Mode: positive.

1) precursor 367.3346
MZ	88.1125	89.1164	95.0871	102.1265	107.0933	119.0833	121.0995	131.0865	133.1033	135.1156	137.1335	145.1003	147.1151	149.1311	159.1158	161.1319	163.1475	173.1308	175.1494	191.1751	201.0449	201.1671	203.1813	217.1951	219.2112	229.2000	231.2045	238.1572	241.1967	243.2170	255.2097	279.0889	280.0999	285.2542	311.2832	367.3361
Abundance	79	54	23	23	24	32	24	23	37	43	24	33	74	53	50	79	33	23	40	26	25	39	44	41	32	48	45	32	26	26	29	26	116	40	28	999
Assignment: Fragments with one fitting formula: 161.1319 C12H17+, 137.1335 C10H17+, 131.0865 C10H11+, 88.1125 C5H14N+. It comes off at 654 s.

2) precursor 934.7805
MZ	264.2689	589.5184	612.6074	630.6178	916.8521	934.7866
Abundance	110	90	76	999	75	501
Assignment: Ion formula probably C60H104NO6+. It comes off at 615 s.
Peak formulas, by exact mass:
264.2689 C18H34N+
589.5184 C38H69O4+
612.6074 C42H78NO+
630.6178 C42H80NO2+
934.7866 precursor

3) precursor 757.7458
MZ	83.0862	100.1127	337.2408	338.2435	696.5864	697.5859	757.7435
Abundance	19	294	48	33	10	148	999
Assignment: Fragments with one fitting formula: 100.1127 C6H14N+, 83.0862 C6H11+. It comes off at 554 s.

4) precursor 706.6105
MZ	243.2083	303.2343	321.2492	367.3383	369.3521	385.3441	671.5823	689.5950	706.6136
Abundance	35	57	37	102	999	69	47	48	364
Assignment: Lipid CE 20:4;O (C47H76O3, [M+NH4]+); chains and positions are not fixed. A better scan would help confirm this. It comes off at 586 s.
Peak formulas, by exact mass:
367.3383 C27H43+
369.3521 C27H45+
706.6136 precursor

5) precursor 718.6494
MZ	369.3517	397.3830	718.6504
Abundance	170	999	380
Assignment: [M+NH4]+ of C49H80O2; a weak lead is SE 29:1/20:4, CCC=CCC=CCC=CCC=CCCCCCCC(=O)OC1CCC2(C)C(=CCC3C2CCC2(C)C(C(C)CCC(CC)C(C)C)CCC32)C1 or something close to it. Likely class: Steroids and steroid derivatives. It comes off at 652 s.
Peak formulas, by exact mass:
369.3517 C27H45+
397.3830 C29H49+
718.6504 precursor
Structure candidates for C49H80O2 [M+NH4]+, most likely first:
SE 29:1/20:4, CCC=CCC=CCC=CCC=CCCCCCCC(=O)OC1CCC2(C)C(=CCC3C2CCC2(C)C(C(C)CCC(CC)C(C)C)CCC32)C1, p=62%
CCCCCC=CC=CC=CC=CCCCCCCCC(=O)OC1CCC2(C)C(=CCC3C2CCC2(C)C(C(C)CCC(C)C(C)C)CCC32)C1, p=3%
none of these, p=35%

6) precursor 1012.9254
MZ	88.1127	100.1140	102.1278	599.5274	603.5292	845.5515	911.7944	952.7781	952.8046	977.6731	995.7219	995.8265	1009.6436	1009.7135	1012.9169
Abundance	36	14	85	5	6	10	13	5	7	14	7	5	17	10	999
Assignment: Fragments with one fitting formula: 102.1278 C6H16N+, 88.1127 C5H14N+. It comes off at 644 s.

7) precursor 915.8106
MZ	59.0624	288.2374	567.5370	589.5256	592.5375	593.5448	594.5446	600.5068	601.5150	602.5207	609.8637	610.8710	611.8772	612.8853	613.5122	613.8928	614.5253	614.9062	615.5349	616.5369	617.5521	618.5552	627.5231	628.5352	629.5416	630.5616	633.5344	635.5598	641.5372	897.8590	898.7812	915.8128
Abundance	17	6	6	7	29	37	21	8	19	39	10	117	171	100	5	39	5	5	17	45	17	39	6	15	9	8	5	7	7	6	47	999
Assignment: Ion formula probably C57H107N2O6+. This ion alone may not settle the call. It comes off at 627 s.

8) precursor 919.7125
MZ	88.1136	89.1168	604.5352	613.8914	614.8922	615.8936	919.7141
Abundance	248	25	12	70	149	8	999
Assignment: Ion formula C57H100KO6+; adduct and structure open. This ion alone may not settle the call. It comes off at 618 s.

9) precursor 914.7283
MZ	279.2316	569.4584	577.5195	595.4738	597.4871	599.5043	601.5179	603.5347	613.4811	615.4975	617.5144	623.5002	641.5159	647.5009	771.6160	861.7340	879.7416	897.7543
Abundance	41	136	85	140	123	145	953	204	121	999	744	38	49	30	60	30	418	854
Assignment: Ion formula probably C59H96NO6+. It comes off at 570 s.
Peak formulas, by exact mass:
279.2316 C18H31O2+
569.4584 C37H61O4+
577.5195 C37H69O4+
595.4738 C39H63O4+
597.4871 C39H65O4+
599.5043 C39H67O4+
601.5179 C39H69O4+
603.5347 C39H71O4+
613.4811 C39H65O5+
615.4975 C39H67O5+
617.5144 C39H69O5+
641.5159 C41H69O5+

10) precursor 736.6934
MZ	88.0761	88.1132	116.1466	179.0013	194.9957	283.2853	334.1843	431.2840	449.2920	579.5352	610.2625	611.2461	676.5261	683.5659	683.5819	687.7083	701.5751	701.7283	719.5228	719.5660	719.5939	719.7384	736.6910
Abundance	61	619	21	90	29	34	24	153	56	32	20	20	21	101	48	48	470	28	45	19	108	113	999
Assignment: Fragments with one fitting formula: 88.1132 C5H14N+, 88.0761 C4H10NO+. It comes off at 645 s.

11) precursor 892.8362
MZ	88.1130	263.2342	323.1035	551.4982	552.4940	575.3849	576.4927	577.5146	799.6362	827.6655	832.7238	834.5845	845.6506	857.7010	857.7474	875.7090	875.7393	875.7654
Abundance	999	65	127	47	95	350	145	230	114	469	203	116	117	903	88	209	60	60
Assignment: Ion formula probably C56H110NO6+. A better scan would help confirm this. It comes off at 622 s.

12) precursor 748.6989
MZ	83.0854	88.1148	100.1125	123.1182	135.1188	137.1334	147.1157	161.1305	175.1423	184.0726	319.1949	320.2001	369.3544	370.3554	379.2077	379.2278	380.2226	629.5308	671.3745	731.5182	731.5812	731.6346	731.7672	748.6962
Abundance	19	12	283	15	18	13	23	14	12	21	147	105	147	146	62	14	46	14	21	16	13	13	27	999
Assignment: Ion formula probably C51H90NO2+. It comes off at 646 s.

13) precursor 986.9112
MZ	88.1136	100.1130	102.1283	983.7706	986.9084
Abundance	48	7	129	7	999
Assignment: Ion formula probably C63H120NO6+. Likely class: Glycerolipids. It comes off at 641 s.

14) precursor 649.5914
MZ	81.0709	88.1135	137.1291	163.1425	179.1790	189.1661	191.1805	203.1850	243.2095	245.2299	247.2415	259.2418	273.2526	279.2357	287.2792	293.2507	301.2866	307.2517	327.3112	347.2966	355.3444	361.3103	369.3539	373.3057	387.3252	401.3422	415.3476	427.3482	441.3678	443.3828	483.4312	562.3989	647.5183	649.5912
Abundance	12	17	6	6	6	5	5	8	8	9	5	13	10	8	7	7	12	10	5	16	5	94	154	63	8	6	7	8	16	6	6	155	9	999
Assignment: Ion formula C45H77O2+; adduct and structure open. Likely class: Steroids and steroid derivatives. A better scan would help confirm this. It comes off at 645 s.
Peak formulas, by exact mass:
81.0709 C6H9+
259.2418 C19H31+
347.2966 C23H39O2+
361.3103 C24H41O2+
369.3539 C27H45+
387.3252 C26H43O2+
401.3422 C27H45O2+
649.5912 precursor

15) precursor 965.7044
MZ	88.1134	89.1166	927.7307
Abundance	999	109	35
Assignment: Ion formula probably C61H98KO6+. This ion alone may not settle the call. It comes off at 598 s.

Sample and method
Organism: Rattus norvegicus
Treatment: untrained control
Method: RP LC-QTOF
Material: plasma
Sex: Male
Time: 126 week of age
Strain: high capacity runner (HCR)
Project: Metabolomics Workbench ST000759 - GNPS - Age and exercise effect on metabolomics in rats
